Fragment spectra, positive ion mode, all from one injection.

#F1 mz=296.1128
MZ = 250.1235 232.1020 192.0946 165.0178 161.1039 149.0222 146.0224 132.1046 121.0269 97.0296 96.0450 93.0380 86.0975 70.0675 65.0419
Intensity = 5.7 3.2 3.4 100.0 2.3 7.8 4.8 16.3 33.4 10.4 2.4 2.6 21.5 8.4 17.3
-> Likely formula C14H17NO6 ([M+H]+, ion C14H18NO6+). A better scan would help confirm this. Confidence 0.72. Eluted at 13.3 min.
Peak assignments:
86.0975 = C5H12N+
97.0296 = C5H5O2+ loss of C9H13NO4
165.0178 = C8H5O4+ loss of C6H13NO2

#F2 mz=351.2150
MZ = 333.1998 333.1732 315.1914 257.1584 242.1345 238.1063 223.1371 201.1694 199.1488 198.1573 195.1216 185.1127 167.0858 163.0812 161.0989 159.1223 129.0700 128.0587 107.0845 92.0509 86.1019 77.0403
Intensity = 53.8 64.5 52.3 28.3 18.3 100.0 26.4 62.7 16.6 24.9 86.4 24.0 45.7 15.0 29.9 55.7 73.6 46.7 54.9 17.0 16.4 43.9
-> Small ions: 129.0700 C10H9+. No confident formula. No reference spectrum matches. Eluted at 13.3 min.

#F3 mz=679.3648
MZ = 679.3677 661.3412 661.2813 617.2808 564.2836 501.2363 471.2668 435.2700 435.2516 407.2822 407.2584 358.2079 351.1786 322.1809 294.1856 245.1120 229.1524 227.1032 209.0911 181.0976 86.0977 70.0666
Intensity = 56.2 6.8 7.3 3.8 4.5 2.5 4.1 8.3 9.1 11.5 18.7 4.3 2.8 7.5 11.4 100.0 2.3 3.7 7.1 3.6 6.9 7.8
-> Likely formula C32H50N6O10 ([M+H]+, ion C32H51N6O10+). A better scan would help confirm this. Confidence 0.78. Eluted at 13.4 min.
Peak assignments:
294.1856 = C20H24NO+
322.1809 = C21H24NO2+
679.3677 = C32H51N6O10+ precursor

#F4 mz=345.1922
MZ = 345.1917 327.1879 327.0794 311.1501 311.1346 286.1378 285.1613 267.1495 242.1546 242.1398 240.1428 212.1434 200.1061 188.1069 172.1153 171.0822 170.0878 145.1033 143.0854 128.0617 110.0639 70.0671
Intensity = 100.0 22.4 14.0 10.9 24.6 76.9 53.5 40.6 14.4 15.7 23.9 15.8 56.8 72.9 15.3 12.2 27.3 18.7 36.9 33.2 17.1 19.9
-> Small ions: 143.0854 C11H11+. No confident formula. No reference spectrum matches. Eluted at 13.4 min.

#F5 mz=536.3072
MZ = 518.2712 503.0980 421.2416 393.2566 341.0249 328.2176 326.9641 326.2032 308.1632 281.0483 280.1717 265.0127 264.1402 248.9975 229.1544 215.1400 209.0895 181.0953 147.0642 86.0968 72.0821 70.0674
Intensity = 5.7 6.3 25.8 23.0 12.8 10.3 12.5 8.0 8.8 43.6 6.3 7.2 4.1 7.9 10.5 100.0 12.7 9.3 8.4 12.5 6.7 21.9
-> Likely formula C26H41N5O7 ([M+H]+, ion C26H42N5O7+). A better scan would help confirm this. Confidence 0.72. Eluted at 13.4 min.
Peak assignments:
86.0968 = C5H12N+
215.1400 = C10H19N2O3+
229.1544 = C11H21N2O3+
264.1402 = C18H18NO+
280.1717 = C19H22NO+
326.2032 = C11H28N5O6+
328.2176 = C11H30N5O6+
393.2566 = C25H33N2O2+ loss of CH9N3O5

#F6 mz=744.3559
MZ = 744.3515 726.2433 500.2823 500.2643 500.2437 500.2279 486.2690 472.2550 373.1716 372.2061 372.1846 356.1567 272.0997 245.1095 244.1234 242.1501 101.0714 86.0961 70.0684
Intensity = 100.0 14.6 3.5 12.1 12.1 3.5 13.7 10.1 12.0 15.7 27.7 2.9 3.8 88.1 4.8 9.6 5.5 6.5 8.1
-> Small ions: 101.0714 C4H9N2O+, 86.0961 C5H12N+. No confident formula. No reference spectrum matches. Eluted at 13.4 min.

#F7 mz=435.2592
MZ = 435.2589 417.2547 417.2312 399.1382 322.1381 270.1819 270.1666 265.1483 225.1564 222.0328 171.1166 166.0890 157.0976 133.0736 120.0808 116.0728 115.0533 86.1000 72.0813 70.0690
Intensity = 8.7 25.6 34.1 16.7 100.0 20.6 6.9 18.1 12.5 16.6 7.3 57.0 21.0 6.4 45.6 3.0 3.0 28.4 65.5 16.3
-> Likely formula C22H34N4O5 ([M+H]+, ion C22H35N4O5+). Eluted at 13.4 min.

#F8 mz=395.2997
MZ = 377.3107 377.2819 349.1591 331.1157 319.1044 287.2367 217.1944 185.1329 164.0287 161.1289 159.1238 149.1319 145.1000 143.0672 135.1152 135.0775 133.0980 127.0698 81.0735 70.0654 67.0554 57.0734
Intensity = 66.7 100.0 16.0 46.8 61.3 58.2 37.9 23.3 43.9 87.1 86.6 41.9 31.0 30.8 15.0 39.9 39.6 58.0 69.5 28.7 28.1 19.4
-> Small ions: 159.1238 C6H15N4O+, 70.0654 C4H8N+, 67.0554 C5H7+. Commonly read as 70.0654 (proline immonium), though other structures fit. No confident formula. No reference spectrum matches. Eluted at 13.5 min.

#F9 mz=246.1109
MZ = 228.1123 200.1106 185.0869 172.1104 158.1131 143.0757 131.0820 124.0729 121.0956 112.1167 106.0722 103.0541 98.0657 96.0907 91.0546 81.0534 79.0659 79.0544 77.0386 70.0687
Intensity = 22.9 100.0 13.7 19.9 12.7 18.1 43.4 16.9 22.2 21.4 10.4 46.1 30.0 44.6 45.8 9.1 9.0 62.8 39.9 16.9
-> Mass differences fit C2H2O3 to 172.1104. Small ions: 103.0541 C8H7+, 91.0546 C7H7+, 79.0544 C6H7+, 77.0386 C6H5+. Commonly read as 91.0546 (benzyl or tropylium), though other structures fit. No confident formula. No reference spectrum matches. Eluted at 13.5 min.

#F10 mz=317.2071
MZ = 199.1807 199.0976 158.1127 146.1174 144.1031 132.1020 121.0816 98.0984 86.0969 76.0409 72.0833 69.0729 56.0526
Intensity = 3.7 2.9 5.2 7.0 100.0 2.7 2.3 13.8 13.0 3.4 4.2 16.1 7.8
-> Small ions: 144.1031 C7H14NO2+, 86.0969 C5H12N+. Tentative formulas, best first: C15H29N2O5+ 0.26. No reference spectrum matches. Eluted at 13.5 min.

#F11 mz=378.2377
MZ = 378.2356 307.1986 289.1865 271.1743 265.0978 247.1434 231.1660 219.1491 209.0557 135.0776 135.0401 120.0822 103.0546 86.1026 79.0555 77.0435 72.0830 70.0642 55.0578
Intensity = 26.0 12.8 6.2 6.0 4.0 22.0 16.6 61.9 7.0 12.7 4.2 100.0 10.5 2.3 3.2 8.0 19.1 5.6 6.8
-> Composition C20H32N3O4+; not identified further. A better scan would help confirm this. Eluted at 13.5 min.

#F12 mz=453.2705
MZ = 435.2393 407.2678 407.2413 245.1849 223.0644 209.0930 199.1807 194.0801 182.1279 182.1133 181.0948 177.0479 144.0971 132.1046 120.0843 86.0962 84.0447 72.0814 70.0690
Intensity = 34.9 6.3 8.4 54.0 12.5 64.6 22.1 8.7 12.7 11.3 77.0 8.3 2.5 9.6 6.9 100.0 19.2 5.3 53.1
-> Likely formula C22H36N4O6 ([M+H]+, ion C22H37N4O6+). Confidence 0.83. Eluted at 13.5 min.
Peak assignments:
72.0814 = C4H10N+
84.0447 = C4H6NO+
86.0962 = C5H12N+
182.1133 = C5H16N3O4+
182.1279 = C9H16N3O+
199.1807 = C11H23N2O+
209.0930 = C10H13N2O3+
223.0644 = C14H9NO2+•
245.1849 = C12H25N2O3+
407.2678 = C21H35N4O4+ loss of CH2O2
435.2393 = C22H33N3O6+•

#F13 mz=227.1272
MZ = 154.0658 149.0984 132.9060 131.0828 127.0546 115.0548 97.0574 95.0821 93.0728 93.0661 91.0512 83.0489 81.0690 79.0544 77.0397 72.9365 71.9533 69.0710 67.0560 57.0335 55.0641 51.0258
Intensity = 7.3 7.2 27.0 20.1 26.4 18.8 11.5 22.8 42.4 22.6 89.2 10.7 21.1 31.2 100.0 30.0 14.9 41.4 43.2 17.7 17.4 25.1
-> Composition C12H19O4+; not identified further. Some main peaks are unassigned, so the spectrum may be mixed. Eluted at 13.5 min.

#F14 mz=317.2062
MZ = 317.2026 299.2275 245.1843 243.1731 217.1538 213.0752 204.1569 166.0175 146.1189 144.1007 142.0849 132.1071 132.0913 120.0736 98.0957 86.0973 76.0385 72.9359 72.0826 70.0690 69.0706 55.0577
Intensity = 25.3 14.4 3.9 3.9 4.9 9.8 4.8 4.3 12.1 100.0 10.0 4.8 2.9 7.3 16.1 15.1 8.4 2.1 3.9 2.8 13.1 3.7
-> Ion formula probably C15H29N2O5+. The call may need more than this one scan. Eluted at 13.5 min.

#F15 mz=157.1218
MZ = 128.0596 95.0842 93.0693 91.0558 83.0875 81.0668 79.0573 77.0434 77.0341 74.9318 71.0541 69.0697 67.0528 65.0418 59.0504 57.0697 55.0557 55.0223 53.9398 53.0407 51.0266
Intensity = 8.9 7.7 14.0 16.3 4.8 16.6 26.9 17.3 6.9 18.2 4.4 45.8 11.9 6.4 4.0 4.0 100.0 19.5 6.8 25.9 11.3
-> Composition C9H17O2+; not identified further. A better scan would help confirm this. Some main peaks are unassigned, so the spectrum may be mixed. Eluted at 13.5 min.

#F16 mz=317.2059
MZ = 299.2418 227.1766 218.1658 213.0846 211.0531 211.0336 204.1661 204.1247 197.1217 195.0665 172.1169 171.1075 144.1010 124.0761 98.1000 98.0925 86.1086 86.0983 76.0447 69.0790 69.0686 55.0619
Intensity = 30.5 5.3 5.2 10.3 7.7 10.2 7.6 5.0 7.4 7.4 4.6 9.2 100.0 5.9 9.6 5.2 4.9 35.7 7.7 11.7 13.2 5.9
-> Composition C15H29N2O5+; not identified further. A better scan would help confirm this. Eluted at 13.5 min.

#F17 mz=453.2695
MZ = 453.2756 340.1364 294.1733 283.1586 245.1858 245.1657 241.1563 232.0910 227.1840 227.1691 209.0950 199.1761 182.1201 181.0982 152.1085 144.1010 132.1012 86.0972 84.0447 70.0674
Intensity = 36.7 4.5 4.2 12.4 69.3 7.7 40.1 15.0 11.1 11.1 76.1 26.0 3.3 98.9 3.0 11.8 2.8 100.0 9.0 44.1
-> Likely formula C22H36N4O6 ([M+H]+, ion C22H37N4O6+). Confidence 0.83. Eluted at 13.5 min.
Peak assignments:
84.0447 = C4H6NO+
86.0972 = C5H12N+
181.0982 = C9H13N2O2+
241.1563 = C12H21N2O3+
245.1657 = C15H21N2O+
245.1858 = C12H25N2O3+
453.2756 = C22H37N4O6+ precursor

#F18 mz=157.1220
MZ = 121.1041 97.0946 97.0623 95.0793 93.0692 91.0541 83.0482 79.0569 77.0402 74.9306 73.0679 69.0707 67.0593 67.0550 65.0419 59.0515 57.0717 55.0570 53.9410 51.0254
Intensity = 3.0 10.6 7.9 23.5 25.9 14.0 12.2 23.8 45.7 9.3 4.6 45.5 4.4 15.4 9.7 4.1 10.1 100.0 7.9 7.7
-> Likely formula C9H16O2 ([M+H]+, ion C9H17O2+). Some main peaks are unassigned, so the spectrum may be mixed. Eluted at 13.5 min.

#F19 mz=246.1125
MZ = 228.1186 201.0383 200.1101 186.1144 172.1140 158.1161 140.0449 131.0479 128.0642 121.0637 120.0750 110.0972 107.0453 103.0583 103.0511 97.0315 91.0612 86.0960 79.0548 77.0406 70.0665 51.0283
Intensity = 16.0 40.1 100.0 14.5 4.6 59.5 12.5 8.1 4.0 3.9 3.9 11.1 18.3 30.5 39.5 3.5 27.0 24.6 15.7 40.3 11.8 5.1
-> Small ions: 110.0972 C7H12N+, 79.0548 C6H7+. No confident formula. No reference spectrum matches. Eluted at 13.5 min.

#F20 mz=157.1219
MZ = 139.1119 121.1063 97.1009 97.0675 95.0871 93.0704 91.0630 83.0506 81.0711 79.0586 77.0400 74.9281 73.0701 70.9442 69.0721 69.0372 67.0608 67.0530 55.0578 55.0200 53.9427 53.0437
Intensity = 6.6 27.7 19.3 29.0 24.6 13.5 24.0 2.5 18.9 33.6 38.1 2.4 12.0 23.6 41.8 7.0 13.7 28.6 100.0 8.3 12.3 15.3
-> Composition C9H17O2+; not identified further. A better scan would help confirm this. Some main peaks are unassigned, so the spectrum may be mixed. Eluted at 13.6 min.

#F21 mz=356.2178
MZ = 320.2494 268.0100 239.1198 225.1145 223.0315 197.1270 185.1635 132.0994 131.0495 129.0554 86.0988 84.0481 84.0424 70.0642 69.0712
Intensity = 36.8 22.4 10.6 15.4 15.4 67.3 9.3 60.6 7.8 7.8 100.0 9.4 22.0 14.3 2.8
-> Ion formula probably C17H30N3O5+. A better scan would help confirm this. Eluted at 13.6 min.

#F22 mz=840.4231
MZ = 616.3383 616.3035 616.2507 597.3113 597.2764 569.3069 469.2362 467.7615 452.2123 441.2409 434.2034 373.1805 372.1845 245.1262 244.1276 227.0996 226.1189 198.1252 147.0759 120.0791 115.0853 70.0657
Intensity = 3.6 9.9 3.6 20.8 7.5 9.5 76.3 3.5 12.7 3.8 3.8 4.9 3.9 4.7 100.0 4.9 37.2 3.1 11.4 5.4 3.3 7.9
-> Small ions: 147.0759 C5H11N2O3+, 70.0657 C4H8N+. No confident formula. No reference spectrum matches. Eluted at 13.6 min.

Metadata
Source given for the study: vinegar
Acquired on: Agilent 5977B,  TripleTOF5600
Sample metadata: material: commercial vinegar
Title: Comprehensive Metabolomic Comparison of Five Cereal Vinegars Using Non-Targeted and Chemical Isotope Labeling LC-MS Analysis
Tags: GC-MS, LC-MS
